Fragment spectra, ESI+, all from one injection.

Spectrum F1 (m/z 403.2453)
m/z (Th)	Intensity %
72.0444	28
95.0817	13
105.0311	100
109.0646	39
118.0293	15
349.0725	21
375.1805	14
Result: Small ions: 72.0444 C3H6NO+. Tentative formulas, best first: C19H35N2O7+ (68% of fragment height). Eluted at 20.1 min.

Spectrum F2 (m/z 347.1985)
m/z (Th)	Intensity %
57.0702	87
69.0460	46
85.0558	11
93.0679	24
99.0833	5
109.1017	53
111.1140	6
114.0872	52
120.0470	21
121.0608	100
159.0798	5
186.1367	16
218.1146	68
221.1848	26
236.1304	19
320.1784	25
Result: Small ions: 69.0460 C3H5N2+, 57.0702 C4H9+. Eluted at 20.1 min.

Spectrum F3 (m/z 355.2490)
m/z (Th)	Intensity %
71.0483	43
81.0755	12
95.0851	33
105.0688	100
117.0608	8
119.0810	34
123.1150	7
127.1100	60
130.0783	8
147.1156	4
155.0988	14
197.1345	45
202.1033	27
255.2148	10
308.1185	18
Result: Tentative formulas, best first: C19H36N2O2P+ (70% of fragment height). Eluted at 20.2 min.

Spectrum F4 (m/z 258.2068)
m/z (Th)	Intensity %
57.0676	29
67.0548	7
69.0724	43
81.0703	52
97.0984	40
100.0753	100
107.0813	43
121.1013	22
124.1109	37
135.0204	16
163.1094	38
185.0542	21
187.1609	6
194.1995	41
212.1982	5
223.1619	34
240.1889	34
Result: Tentative composition C14H28NO3+. Some main peaks are unassigned, so the spectrum may be mixed. Eluted at 20.3 min.

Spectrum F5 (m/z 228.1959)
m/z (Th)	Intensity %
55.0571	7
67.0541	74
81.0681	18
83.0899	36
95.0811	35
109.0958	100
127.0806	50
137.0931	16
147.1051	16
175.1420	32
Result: Tentative composition C13H26NO2+. Some main peaks are unassigned, so the spectrum may be mixed. Eluted at 20.3 min.

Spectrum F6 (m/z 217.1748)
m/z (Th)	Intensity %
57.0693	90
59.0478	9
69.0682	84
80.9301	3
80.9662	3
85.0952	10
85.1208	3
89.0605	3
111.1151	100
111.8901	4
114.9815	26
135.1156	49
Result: Small ions: 57.0693 C4H9+. Eluted at 20.5 min.

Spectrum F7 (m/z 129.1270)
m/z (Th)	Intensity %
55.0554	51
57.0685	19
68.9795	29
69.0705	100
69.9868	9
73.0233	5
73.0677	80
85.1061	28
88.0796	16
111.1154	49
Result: Precursor loses H2O to 111.1154. Ion C8H17O+, likely [M+H]+ of C8H16O; structure open. This scan alone may not settle the call. Confidence 0.92. Eluted at 20.7 min.
Possible structures for C8H16O [M+H]+ (probability): Octanal, CCCCCCCC=O (0.44) | 2-Ethylhexanal, CCCCC(C=O)CC (0.13) | CC(C)=CCCC(C)O (0.06) | other (0.37)

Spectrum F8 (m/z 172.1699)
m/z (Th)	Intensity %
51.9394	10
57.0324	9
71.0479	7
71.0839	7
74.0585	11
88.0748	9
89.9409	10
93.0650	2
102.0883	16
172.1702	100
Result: Assigned ions: 88.0748 C4H10NO+, 74.0585 C3H8NO+. Ion C10H22NO+, likely [M+H]+ of C10H21NO; structure open. Confidence 0.92. Eluted at 20.8 min.
Possible structures for C10H21NO [M+H]+ (probability): Decanamide, CCCCCCCCCC(N)=O (0.20) | N-octylacetamide, CCCCCCCCNC(C)=O (0.03) | other (0.77)

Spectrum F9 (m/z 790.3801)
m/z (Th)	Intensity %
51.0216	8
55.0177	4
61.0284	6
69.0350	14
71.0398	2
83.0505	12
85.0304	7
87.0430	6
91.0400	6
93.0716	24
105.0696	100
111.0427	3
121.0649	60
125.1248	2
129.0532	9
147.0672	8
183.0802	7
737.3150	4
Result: Ion C44H56NO12+, likely [2M+NH4]+ of C22H26O6; structure open. Another ion of the same compound would help confirm this. Confidence 0.74. Eluted at 20.8 min.

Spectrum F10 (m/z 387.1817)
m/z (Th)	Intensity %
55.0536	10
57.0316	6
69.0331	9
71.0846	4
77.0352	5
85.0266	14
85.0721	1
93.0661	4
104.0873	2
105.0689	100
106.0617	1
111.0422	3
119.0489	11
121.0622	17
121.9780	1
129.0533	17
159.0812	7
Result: Ion C22H27O6+, likely [M+H]+ of C22H26O6; structure open. Confidence 0.74. Eluted at 20.9 min.
Possible structures for C22H26O6 [M+H]+ (probability): Cc1ccc(C2OC3COC(c4ccc(C)cc4)OC3C(C(O)CO)O2)cc1 (0.48) | Cc1ccccc1C1OC2COC(c3ccccc3C)OC2C(C(O)CO)O1 (0.04) | Cc1ccc(COC2OC3COC(c4ccc(C)cc4)OC3C(O)C2O)cc1 (0.04) | Cc1ccc(C2OCC(C(O)C(O)C3COC(c4ccc(C)cc4)O3)O2)cc1 (0.04) | Cc1ccc(C2OCC(C3OC(c4ccc(C)cc4)OC3C(O)CO)O2)cc1 (0.03) | other (0.37)

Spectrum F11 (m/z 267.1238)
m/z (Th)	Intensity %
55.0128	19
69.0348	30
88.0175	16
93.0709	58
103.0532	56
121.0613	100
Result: Tentative composition C14H19O5+. This scan alone may not settle the call. Confidence 0.72. Eluted at 20.9 min.

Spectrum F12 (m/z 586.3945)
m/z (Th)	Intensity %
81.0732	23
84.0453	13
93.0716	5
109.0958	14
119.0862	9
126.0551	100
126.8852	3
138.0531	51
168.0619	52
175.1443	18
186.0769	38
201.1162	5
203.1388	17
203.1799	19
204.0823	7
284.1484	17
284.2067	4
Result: Small ions: 93.0716 C7H9+, 84.0453 C4H6NO+. Eluted at 21.0 min.

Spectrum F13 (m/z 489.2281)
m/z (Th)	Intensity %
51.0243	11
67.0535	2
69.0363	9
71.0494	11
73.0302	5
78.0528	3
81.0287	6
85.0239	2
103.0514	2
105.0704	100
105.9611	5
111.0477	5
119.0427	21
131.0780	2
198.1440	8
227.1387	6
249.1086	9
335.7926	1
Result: Small ions: 73.0302 C3H5O2+, 51.0243 C4H3+. Eluted at 21.1 min.

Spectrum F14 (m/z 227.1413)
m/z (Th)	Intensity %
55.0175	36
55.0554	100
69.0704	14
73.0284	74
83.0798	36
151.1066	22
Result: Main product ions: 73.0284 C3H5O2+, 55.0554 C4H7+, 55.0175 C3H3O+. Tentatively pentobarbital, CCCC(C)C1(CC)C(=O)NC(=O)NC1=O (C11H18N2O3, [M+H]+). Confidence 0.52. Eluted at 21.2 min.

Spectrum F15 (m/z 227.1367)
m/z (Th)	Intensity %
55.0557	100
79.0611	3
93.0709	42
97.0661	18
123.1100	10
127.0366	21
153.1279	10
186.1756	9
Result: Small ions: 55.0557 C4H7+. Tentative formulas, best first: C11H19N2O3+ (66% of fragment height). Eluted at 21.2 min.

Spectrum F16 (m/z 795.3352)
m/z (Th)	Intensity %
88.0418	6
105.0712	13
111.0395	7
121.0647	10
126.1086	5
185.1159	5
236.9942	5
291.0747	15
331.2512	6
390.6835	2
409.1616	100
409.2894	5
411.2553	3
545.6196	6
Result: Ion C44H52NaO12+, likely [2M+Na]+ of C22H26O6; structure open. Another ion of the same compound would help confirm this. Confidence 0.90. Eluted at 21.2 min.

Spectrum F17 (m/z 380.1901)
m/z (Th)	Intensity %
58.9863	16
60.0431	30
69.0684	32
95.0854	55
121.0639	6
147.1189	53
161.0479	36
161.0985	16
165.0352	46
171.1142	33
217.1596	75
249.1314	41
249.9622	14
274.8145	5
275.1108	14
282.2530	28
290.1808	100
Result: Small ions: 69.0684 C5H9+, 60.0431 C2H6NO+. Tentative formulas, best first: C20H30NO4S+ (78% of fragment height). Eluted at 21.2 min.

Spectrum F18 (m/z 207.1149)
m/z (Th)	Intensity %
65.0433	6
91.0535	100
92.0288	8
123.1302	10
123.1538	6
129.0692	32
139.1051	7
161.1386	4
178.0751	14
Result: Precursor loses C6H6 to 129.0692. Tentative formulas, best first: C16H15+ (45% of fragment height); C11H15N2O2+ (56% of fragment height). Eluted at 21.2 min.

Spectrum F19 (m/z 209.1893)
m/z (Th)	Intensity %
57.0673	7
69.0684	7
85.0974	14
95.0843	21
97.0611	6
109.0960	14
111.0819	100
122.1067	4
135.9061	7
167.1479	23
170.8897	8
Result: Small ions: 69.0684 C5H9+. Tentative formulas, best first: C14H25O+ (41% of fragment height). Eluted at 21.3 min.

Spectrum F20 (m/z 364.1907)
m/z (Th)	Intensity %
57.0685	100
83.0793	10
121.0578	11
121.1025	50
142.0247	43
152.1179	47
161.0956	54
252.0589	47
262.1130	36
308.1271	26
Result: Precursor loses C4H8 to 308.1271. Small ions: 121.1025 C9H13+, 57.0685 C4H9+. Tentative formulas, best first: C15H30N3O5S+ (79% of fragment height). Eluted at 21.4 min.

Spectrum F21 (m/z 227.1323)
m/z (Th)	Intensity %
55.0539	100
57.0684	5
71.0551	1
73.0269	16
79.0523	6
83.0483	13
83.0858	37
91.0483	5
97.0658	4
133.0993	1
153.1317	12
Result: Precursor loses C2H2O3 to 153.1317. Small ions: 83.0858 C6H11+, 55.0539 C4H7+. Tentative formulas, best first: C10H19N4S+ (58% of fragment height). Eluted at 21.4 min.

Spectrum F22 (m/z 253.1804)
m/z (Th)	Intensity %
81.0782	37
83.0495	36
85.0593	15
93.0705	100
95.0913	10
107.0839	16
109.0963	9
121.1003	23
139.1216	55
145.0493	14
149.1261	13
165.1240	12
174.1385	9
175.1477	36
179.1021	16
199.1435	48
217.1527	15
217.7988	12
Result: Tentative composition C15H25O3+. Some main peaks are unassigned, so the spectrum may be mixed. Eluted at 21.5 min.

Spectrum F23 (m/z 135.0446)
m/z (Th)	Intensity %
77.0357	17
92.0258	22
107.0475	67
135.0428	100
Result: Ion C8H7O2+, likely [M+H]+ of C8H6O2; structure open. Confidence 0.88. Eluted at 21.7 min.
Possible structures for C8H6O2 [M+H]+ (probability): Phthalaldehyde, O=Cc1ccccc1C=O (0.35) | 7-oxabicyclo[4.2.0]octa-1(6),2,4-triene-4-carbaldehyde, O=Cc1ccc2c(c1)OC2 (0.04) | 6,8-dioxatricyclo[5.3.0.02,5]deca-1(7),3,9-triene, C1=CC2c3ccoc3OC12 (0.03) | other (0.58)

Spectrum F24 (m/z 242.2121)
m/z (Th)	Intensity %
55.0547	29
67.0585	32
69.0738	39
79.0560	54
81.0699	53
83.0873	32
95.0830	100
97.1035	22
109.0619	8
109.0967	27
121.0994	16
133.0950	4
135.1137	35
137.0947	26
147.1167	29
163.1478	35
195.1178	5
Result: Small ions: 83.0873 C6H11+, 55.0547 C4H7+. Eluted at 21.9 min.

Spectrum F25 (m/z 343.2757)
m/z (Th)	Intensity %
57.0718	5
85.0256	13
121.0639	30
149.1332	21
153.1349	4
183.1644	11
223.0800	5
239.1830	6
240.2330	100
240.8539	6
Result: Small ions: 149.1332 C11H17+. Tentative formulas, best first: C22H35N2O+ (58% of fragment height). Eluted at 22.0 min.

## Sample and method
Sample origin: Streptomyces sp.
MS platform: 6530A Q-TOF LC/MS
Study design: Extracts of environmental Streptomyces and Nocardia actinobacterial isolates from Mexico were profiled by LC-MS/MS for natural products discovery. The design is a survey of isolates without treatment groups.
Latitude and longitude as deposited: 26.59 N, 102.03 W
Strain: CC228A
Title: Mexican Actinobacterial Isolates
Tags: Streptomyces, Nocardia, Natural products
